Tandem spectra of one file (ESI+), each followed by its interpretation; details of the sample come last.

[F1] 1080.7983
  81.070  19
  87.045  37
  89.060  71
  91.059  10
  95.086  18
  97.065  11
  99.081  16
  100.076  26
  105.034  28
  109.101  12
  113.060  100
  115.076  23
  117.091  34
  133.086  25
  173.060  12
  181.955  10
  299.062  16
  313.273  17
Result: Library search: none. No formula scored well. By mass alone: 89.060 C4H9O2+, 87.045 C4H7O2+. Often a marker: 89.060 (polyethylene glycol unit); isomers are possible. RT 38.7 min.

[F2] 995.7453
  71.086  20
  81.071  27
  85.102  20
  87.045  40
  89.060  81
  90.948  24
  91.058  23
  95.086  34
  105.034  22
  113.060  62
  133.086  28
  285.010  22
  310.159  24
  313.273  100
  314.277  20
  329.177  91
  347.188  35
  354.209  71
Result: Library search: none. No formula scored well. By mass alone: 89.060 C4H9O2+, 87.045 C4H7O2+, 85.102 C6H13+, 81.071 C6H9+, 71.086 C5H11+. Often a marker: 89.060 (polyethylene glycol unit); isomers are possible. RT 38.7 min.

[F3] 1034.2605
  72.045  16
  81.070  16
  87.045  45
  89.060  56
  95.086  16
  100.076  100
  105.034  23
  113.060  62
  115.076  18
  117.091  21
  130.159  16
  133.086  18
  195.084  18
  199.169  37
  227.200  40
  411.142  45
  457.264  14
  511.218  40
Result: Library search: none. No formula scored well. By mass alone: 130.159 C8H20N+, 89.060 C4H9O2+, 87.045 C4H7O2+, 81.070 C6H9+, 72.045 C3H6NO+. Often a marker: 89.060 (polyethylene glycol unit); isomers are possible. RT 38.7 min.

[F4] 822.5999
  115.076  100 C6H11O2+
  117.091  95 C6H13O2+
  133.086  68
  149.023  22
  157.122  29 C9H17O2+
  175.133  45 C9H19O3+
  227.201  19 C14H27O2+
  285.009  66
  299.062  60
  307.263  30 C20H35O2+
  313.273  29 C19H37O3+
  329.177  26
  350.258  21
  355.070  76
  356.070  31
  359.028  44
  363.172  34
  363.941  21
Result: Tentatively the lipid PA 44:6 (C47H81O8P, [M+NH4]+). RT 38.8 min.

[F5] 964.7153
  72.045  19
  81.071  7 C6H9+
  87.045  13 C4H7O2+
  89.060  26 C4H9O2+
  91.059  5
  95.086  6 C7H11+
  99.081  5 C6H11O+
  100.076  100
  105.034  7 C7H5O+
  109.102  4 C8H13+
  113.060  22 C6H9O2+
  115.076  7 C6H11O2+
  117.091  11 C6H13O2+
  133.086  9
  195.084  13
  389.160  5 C21H25O7+
  416.147  4
  457.265  11
Result: Best ion formula, uncertain: C48H102NO17+. This spectrum alone may not be enough to confirm it. RT 38.8 min.

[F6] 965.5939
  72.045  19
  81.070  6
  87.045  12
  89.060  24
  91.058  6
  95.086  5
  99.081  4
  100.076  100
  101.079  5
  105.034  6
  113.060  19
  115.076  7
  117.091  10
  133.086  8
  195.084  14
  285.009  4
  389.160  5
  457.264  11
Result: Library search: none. No formula scored well. By mass alone: 89.060 C4H9O2+, 87.045 C4H7O2+, 81.070 C6H9+, 72.045 C3H6NO+. Often a marker: 89.060 (polyethylene glycol unit); isomers are possible. RT 38.9 min.

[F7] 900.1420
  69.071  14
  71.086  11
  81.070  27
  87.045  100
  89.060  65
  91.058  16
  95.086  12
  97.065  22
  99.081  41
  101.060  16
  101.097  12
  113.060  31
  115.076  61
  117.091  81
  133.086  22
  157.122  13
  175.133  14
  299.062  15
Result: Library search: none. No formula scored well. By mass alone: 89.060 C4H9O2+, 87.045 C4H7O2+, 81.070 C6H9+, 71.086 C5H11+, 69.071 C5H9+. Often a marker: 89.060 (polyethylene glycol unit); isomers are possible. RT 38.9 min.

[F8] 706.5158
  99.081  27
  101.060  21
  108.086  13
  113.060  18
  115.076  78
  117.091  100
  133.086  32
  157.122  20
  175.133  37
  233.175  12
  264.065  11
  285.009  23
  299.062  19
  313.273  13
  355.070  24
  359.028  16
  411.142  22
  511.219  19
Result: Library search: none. No formula scored well. RT 38.9 min.

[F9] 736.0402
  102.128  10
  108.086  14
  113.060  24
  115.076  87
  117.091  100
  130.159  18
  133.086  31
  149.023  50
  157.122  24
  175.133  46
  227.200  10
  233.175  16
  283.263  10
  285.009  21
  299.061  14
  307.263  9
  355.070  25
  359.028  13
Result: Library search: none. No formula scored well. By mass alone: 130.159 C8H20N+, 102.128 C6H16N+. RT 38.9 min.

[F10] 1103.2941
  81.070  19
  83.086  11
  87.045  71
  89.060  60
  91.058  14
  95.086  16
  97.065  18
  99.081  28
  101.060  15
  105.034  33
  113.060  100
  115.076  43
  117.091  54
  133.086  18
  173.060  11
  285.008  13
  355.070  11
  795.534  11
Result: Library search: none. No formula scored well. By mass alone: 89.060 C4H9O2+, 87.045 C4H7O2+, 83.086 C6H11+, 81.070 C6H9+. Often a marker: 89.060 (polyethylene glycol unit); isomers are possible. RT 39.0 min.

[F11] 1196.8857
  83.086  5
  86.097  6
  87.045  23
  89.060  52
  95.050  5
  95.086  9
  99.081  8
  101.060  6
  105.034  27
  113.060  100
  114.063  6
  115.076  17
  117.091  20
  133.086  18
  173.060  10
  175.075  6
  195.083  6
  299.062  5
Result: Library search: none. No formula scored well. By mass alone: 89.060 C4H9O2+, 87.045 C4H7O2+, 86.097 C5H12N+, 83.086 C6H11+. Often a marker: 89.060 (polyethylene glycol unit); isomers are possible. RT 39.0 min.

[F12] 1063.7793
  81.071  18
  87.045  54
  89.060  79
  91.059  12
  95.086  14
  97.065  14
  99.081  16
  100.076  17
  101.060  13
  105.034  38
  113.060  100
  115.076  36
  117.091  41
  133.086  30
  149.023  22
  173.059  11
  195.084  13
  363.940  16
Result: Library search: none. No formula scored well. By mass alone: 89.060 C4H9O2+, 87.045 C4H7O2+, 81.071 C6H9+. Often a marker: 89.060 (polyethylene glycol unit); isomers are possible. RT 39.1 min.

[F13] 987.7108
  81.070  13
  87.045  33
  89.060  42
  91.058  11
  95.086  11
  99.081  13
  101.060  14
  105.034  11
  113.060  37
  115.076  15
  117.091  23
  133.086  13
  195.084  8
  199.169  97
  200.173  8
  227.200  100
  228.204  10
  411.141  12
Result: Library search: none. No formula scored well. By mass alone: 89.060 C4H9O2+, 87.045 C4H7O2+, 81.070 C6H9+. Often a marker: 89.060 (polyethylene glycol unit); isomers are possible. RT 39.1 min.

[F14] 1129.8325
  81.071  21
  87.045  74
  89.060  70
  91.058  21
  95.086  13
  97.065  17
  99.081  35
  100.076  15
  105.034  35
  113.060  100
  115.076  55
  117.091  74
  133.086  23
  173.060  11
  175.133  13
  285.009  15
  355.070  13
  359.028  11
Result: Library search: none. No formula scored well. By mass alone: 89.060 C4H9O2+, 87.045 C4H7O2+, 81.071 C6H9+. Often a marker: 89.060 (polyethylene glycol unit); isomers are possible. RT 39.2 min.

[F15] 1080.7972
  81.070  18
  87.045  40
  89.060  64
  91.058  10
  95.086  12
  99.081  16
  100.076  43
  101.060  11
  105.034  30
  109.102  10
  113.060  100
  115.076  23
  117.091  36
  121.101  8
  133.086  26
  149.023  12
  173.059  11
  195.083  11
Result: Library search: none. No formula scored well. By mass alone: 89.060 C4H9O2+, 87.045 C4H7O2+. Often a marker: 89.060 (polyethylene glycol unit); isomers are possible. RT 39.3 min.

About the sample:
Species: Theonella swinhoei
Mass spectrometer: Q Exactive
Strain: yellow chemotype
Study: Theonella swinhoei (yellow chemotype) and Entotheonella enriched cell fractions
